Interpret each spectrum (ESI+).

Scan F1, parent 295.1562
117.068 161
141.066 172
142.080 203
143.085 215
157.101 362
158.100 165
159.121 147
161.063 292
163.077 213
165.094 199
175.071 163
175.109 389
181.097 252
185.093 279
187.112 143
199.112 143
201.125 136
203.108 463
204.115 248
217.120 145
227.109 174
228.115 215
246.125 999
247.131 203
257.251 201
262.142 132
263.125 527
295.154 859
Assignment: Best ion formula, uncertain: C16H23O5+. RT 3.4 min.

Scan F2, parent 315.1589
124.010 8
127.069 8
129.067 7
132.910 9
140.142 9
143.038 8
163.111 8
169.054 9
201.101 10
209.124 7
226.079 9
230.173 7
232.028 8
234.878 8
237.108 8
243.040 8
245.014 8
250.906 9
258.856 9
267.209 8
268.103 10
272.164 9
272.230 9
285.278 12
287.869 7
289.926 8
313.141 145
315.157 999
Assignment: Best ion formula, uncertain: C17H24NaO4+. Another ion of the same compound would help confirm this. RT 4.2 min.

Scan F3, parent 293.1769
53.034 67
90.978 97
121.077 64
121.101 77 C9H13+
142.073 79
144.092 77
145.100 65 C11H13+
159.079 67 C11H11O+
163.075 921 C10H11O2+
164.077 90
175.075 120 C11H11O2+
185.096 85
187.112 354 C13H15O+
188.116 85
192.079 64
205.120 90 C13H17O2+ (loss of C4H8O2)
214.018 71
219.126 76
229.118 308
230.134 74
247.132 999 C15H19O3+ (loss of C2H6O)
248.134 83
251.139 67
272.916 70
275.213 67
277.227 80
287.157 67
291.192 138
Assignment: Best ion formula, uncertain: C17H25O4+. RT 4.2 min.

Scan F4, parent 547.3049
123.123 76
193.077 77
214.130 65
219.172 56
219.942 74
226.954 56
231.135 64 C13H20NaO2+
254.087 73
262.048 58
281.112 64 C16H18NaO3+
285.145 999
285.205 89
286.112 61
286.146 339
287.154 65
288.109 62
291.196 64
303.159 373
313.812 59
335.225 61 C20H31O4+
347.221 67
382.179 61
394.193 65
424.957 59
545.283 74
545.338 138
545.489 61
547.298 106 C32H44NaO6+ (precursor)
Assignment: Best ion formula, uncertain: C32H44NaO6+. This scan alone may not settle the call. RT 5.5 min.

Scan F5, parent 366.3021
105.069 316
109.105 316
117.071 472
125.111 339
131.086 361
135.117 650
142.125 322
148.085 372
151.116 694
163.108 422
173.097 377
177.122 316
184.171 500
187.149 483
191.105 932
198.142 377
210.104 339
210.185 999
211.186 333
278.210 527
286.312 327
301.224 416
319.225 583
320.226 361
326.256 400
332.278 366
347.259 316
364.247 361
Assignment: Best ion formula, uncertain: C22H40NO3+. RT 7.6 min.

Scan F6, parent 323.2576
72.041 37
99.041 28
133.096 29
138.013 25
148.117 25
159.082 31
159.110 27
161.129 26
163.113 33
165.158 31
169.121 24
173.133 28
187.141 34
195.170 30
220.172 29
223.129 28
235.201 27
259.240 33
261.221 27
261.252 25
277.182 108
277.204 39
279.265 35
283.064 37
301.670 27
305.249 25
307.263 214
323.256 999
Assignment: Best ion formula, uncertain: C20H35O3+. This scan alone may not settle the call. RT 7.8 min.

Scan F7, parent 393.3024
134.140 31
135.080 79 C9H11O+
137.059 114 C8H9O2+
151.106 40
153.127 45 C10H17O+
161.100 44
177.125 31
193.124 36 C12H17O2+
195.134 43
211.243 31 C15H31+
226.059 31
237.134 32
262.183 42
263.200 67 C17H27O2+
278.176 37
305.247 66 C20H33O2+ (loss of C4H8O2)
319.264 54 C21H35O2+ (loss of C3H6O2)
337.239 37 C20H33O4+ (loss of C4H8)
347.258 749 C22H35O3+ (loss of C2H6O)
348.262 123
349.274 41 C22H37O3+ (loss of C2H4O)
365.275 86
365.306 318 C23H41O3+ (loss of CO)
366.309 42
375.288 76 C24H39O3+ (loss of H2O)
376.287 36
391.277 42
393.300 999 C24H41O4+ (precursor)
Assignment: Best ion formula, uncertain: C24H41O4+. RT 8.4 min.

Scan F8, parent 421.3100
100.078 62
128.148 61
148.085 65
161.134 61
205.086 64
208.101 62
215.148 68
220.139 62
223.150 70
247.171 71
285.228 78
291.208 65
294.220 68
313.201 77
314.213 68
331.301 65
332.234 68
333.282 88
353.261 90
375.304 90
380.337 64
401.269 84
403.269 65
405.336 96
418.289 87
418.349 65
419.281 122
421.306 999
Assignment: Best ion formula, uncertain: C27H42NaO2+. Another ion of the same compound would help confirm this. RT 9.1 min.

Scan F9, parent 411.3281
100.044 68
109.102 127 C8H13+
125.132 93 C9H17+
135.117 80 C10H15+
137.130 71
149.096 101 C10H13O+
161.106 71
163.113 94 C11H15O+
173.096 419 C12H13O+
174.100 220
175.111 200 C12H15O+
191.105 442 C12H15O2+
192.115 106
199.116 64
213.126 68 C15H17O+
215.142 138 C15H19O+
239.192 65
267.176 84 C19H23O+
271.170 59 C18H23O2+
277.176 68
301.214 71 C20H29O2+
323.230 69
345.236 88
391.334 93
393.316 163 C28H41O+ (loss of H2O)
394.023 67
409.383 84
411.323 999 C28H43O2+ (precursor)
Assignment: Best ion formula, uncertain: C28H43O2+. RT 9.1 min.
Chance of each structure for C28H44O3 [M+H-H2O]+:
- Ergosterol peroxide, CC(C)C(C)C=CC(C)C1CCC2C1(C)CCC1C23C=CC2(CC(O)CCC12C)OO3 0.30
- 3beta,5alpha-dihydroxyergosta-7,22-dien-6-one, CC(C)C(C)C=CC(C)C1CCC2C3=CC(=O)C4(O)CC(O)CCC4(C)C3CCC21C 0.06
- something else 0.64

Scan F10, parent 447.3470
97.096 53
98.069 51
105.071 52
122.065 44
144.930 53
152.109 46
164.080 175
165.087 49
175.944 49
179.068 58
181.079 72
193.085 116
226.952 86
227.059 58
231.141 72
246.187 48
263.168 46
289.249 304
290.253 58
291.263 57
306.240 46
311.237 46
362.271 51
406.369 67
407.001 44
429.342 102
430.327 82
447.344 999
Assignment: Best ion formula, uncertain: C28H47O4+. This spectrum alone may not be enough to confirm it. RT 10.3 min.

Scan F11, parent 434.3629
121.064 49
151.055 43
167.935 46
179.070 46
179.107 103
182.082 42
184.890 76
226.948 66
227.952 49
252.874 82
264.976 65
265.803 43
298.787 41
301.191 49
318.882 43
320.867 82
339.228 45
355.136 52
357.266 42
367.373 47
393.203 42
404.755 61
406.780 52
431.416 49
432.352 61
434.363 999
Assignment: Best ion formula, uncertain: C27H48NO3+. RT 10.9 min.

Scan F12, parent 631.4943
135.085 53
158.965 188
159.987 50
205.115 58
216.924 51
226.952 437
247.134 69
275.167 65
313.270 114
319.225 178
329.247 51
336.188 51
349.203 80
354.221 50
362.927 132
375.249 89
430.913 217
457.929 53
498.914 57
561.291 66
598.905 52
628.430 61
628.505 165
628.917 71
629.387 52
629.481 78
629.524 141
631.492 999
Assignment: Best ion formula, uncertain: C39H67O6+. RT 12.5 min.

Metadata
Species: Cyanobacteria
MS platform: maXis
Preparation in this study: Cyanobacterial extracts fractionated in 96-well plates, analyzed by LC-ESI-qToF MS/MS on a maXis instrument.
Run details: method: LC-ESI-qToF MS/MS, maXis
Dataset: Cyanobacteria
MassIVE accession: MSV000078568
